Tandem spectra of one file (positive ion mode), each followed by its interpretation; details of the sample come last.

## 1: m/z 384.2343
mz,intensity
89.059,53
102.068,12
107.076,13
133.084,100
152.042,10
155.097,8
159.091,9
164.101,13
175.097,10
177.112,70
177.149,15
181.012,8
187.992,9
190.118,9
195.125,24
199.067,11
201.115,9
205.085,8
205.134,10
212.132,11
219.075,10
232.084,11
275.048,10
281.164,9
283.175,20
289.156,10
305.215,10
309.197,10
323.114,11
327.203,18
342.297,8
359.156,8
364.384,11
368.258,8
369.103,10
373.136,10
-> Ion formula probably C18H35NNaO6+. This ion alone may not settle the call. Elutes at 3.2 min.

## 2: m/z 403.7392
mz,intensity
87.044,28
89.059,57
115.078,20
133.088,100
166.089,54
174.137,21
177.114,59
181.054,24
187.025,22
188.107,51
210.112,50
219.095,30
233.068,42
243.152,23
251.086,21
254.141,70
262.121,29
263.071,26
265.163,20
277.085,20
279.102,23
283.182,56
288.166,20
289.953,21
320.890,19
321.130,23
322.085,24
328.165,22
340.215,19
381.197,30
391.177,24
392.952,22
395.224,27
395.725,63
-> By mass alone: 89.059 C4H9O2+, 87.044 C4H7O2+. No confident formula. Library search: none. Elutes at 3.2 min.

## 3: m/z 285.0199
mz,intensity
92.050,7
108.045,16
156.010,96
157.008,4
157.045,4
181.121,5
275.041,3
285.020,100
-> Peaks explained: 156.010 C6H6NO2S+, 108.045 C6H6NO+, 92.050 C6H6N+. [M+H]+ of C10H9ClN4O2S, probably Sulfachloropyridazine, Nc1ccc(S(=O)(=O)Nc2ccc(Cl)nn2)cc1. Likely class: Benzene and substituted derivatives. Confidence 0.88. Elutes at 2.7 min.
Chance of each structure for C10H9ClN4O2S [M+H]+: Sulfachloropyridazine, Nc1ccc(S(=O)(=O)Nc2ccc(Cl)nn2)cc1 0.88; Sulfaclozine, Nc1ccc(S(=O)(=O)Nc2cncc(Cl)n2)cc1 0.04; other 0.08

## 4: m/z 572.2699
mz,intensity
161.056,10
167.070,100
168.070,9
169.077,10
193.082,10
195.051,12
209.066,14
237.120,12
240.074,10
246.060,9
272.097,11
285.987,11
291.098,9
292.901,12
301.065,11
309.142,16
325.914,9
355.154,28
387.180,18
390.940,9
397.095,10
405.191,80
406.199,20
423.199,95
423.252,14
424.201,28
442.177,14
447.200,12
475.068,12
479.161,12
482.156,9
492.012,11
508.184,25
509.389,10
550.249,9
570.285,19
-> Ion C27H42NO12+, likely [M+NH4]+ of C27H38O12; structure open. Confidence 0.81. Elutes at 3.0 min.
Chance of each structure for C27H38O12 [M+NH4]+: Ssioriside, COc1cc(CC(CO)C(COC2OCC(O)C(O)C2O)Cc2cc(OC)c(O)c(OC)c2)cc(OC)c1O 0.38; other 0.62

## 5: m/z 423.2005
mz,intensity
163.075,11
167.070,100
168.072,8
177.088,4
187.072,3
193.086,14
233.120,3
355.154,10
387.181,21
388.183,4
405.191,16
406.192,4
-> Mass differences fit H2O to 405.191, 2 H2O to 387.181. Tentatively 5,5'-Dimethoxysecoisolariciresinol, COc1cc(CC(CO)C(CO)Cc2cc(OC)c(O)c(OC)c2)cc(OC)c1O or a related isomer (C22H30O8, [M+H]+). Likely class: Dibenzylbutane lignans. Confidence 0.52. Elutes at 3.0 min.
Chance of each structure for C22H30O8 [M+H]+: 5,5'-Dimethoxysecoisolariciresinol, COc1cc(CC(CO)C(CO)Cc2cc(OC)c(O)c(OC)c2)cc(OC)c1O 0.34; other 0.66

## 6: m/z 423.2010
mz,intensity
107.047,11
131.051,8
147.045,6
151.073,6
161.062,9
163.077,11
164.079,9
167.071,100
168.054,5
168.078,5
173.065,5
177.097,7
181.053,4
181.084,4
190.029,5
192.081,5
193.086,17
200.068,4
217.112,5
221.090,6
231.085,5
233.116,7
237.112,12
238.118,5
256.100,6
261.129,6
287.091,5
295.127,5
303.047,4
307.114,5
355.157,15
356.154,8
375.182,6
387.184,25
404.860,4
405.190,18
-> Mass differences fit H2O to 405.190. Main product ions: 405.190 C22H29O7+, 387.184 C22H27O6+, 355.157 C21H23O5+, 237.112 C13H17O4+, 193.086 C11H13O3+, 167.071 C9H11O3+. Tentatively 5,5'-Dimethoxysecoisolariciresinol, COc1cc(CC(CO)C(CO)Cc2cc(OC)c(O)c(OC)c2)cc(OC)c1O or a related isomer (C22H30O8, [M+H]+). Likely class: Dibenzylbutane lignans. Confidence 0.51. Elutes at 3.0 min.
Chance of each structure for C22H30O8 [M+H]+: 5,5'-Dimethoxysecoisolariciresinol, COc1cc(CC(CO)C(CO)Cc2cc(OC)c(O)c(OC)c2)cc(OC)c1O 0.32; other 0.68

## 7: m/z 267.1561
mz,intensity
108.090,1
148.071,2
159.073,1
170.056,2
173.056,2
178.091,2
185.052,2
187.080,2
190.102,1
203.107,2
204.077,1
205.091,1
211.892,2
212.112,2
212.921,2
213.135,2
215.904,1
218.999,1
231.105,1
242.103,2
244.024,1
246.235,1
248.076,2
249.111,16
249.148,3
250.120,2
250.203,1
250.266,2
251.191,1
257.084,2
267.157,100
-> Composition C13H24NaO4+; not identified further. This scan alone may not settle the call. Elutes at 2.9 min.

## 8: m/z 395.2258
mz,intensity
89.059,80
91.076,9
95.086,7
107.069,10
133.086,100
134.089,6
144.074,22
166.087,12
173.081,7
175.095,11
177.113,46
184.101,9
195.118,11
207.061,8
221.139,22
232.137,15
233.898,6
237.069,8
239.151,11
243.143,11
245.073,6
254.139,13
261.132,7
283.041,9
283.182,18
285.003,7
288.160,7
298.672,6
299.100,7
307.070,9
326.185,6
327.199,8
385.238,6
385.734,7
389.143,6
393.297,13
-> By mass alone: 107.069 C4H11O3+, 91.076 C4H11O2+, 89.059 C4H9O2+. No confident formula. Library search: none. Elutes at 3.2 min.

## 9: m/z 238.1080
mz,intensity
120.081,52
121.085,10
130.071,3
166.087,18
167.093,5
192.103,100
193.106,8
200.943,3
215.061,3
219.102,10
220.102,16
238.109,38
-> Mass differences fit CH2O2 to 192.103. Fragment formulas: 192.103 C11H14NO2+, 166.087 C9H12NO2+, 120.081 C8H10N+. [M+H]+ of C12H15NO4; best candidate, uncertain: N-lactoyl-phenylalanine, CC(O)C(=O)NC(Cc1ccccc1)C(=O)O. Likely class: Carboxylic acids and derivatives. Confidence 0.60. Elutes at 2.8 min.
Chance of each structure for C12H15NO4 [M+H]+: N-lactoyl-phenylalanine, CC(O)C(=O)NC(Cc1ccccc1)C(=O)O 0.60; 3-hydroxypropionyl phenylalanine, O=C(CCO)NC(Cc1ccccc1)C(=O)O 0.07; other 0.33

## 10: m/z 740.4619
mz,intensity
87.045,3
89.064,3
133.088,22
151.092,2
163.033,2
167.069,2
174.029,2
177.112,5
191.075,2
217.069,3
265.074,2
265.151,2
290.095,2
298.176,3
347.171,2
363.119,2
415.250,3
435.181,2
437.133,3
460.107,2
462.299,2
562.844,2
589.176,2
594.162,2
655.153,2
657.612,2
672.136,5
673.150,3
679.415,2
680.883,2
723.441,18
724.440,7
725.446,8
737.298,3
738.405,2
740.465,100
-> Mass differences fit NH3 to 723.441. Ion formula probably C32H70NO17+. Confidence 0.75. Elutes at 3.1 min.

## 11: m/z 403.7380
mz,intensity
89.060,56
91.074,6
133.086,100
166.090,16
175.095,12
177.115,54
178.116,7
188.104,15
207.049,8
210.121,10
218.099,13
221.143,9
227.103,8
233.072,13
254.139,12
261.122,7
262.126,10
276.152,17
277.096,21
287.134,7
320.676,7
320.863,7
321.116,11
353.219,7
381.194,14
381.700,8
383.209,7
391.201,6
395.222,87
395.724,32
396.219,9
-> By mass alone: 91.074 C4H11O2+, 89.060 C4H9O2+. No confident formula. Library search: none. Elutes at 3.2 min.

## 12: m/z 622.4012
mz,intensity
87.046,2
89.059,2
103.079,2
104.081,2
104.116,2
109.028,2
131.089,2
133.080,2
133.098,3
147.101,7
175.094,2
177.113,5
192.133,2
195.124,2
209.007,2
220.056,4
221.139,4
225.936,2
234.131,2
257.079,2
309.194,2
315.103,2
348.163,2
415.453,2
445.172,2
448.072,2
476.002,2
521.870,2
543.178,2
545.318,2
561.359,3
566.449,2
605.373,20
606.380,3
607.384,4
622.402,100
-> Mass differences fit NH3 to 605.373. Ion formula probably C27H60NO14+. This scan alone may not settle the call. Confidence 0.73. Elutes at 3.2 min.
Chance of each structure for C27H56O14 [M+NH4]+: COCCOCCOCCOCCOCCOCCOCCOCCOCCOCCOCCOCCOCCO 0.30; other 0.70

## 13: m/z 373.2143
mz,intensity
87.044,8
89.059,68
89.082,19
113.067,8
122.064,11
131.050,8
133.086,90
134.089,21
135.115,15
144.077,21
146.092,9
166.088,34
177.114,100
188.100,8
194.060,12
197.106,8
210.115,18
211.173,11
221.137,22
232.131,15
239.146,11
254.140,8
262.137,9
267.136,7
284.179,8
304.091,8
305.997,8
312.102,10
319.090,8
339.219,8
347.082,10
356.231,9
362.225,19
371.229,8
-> Reads as magnesium adduct ion (MgC11H33N4O8+). Confidence 0.58. Elutes at 3.1 min.

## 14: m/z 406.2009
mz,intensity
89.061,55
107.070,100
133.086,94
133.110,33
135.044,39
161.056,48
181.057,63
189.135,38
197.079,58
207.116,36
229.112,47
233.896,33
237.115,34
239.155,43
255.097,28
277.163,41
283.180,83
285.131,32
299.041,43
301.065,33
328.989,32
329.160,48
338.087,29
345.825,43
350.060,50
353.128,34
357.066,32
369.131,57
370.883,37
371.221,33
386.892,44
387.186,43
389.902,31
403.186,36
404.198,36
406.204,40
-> Ion formula probably C25H28NO4+. Possibly formed in the source. Much of the strong signal is not assigned to this ion. Elutes at 3.0 min.

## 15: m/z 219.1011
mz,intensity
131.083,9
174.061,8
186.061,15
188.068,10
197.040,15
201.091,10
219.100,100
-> Mass differences fit H2O to 201.091. Composition C13H15O3+; not identified further. This scan alone may not settle the call. Elutes at 2.8 min.

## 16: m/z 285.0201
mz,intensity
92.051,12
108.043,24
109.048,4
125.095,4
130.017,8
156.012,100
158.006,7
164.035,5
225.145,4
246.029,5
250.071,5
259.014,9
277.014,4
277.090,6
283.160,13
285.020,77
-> [M+H]+ of C10H9ClN4O2S, probably Sulfachloropyridazine, Nc1ccc(S(=O)(=O)Nc2ccc(Cl)nn2)cc1. Likely class: Benzene and substituted derivatives. Confidence 0.87. Elutes at 2.7 min.
Chance of each structure for C10H9ClN4O2S [M+H]+: Sulfachloropyridazine, Nc1ccc(S(=O)(=O)Nc2ccc(Cl)nn2)cc1 0.87; Sulfaclozine, Nc1ccc(S(=O)(=O)Nc2cncc(Cl)n2)cc1 0.04; other 0.09

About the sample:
Species: Homo sapiens
Instrument: maXis
Method: C18 reverse phase, ESI positive, maXis
Material: facial skin swab
Clinical group: healthy
Extract: ethanol-water 1:1
Data set: Shiseido skin samples
Accession: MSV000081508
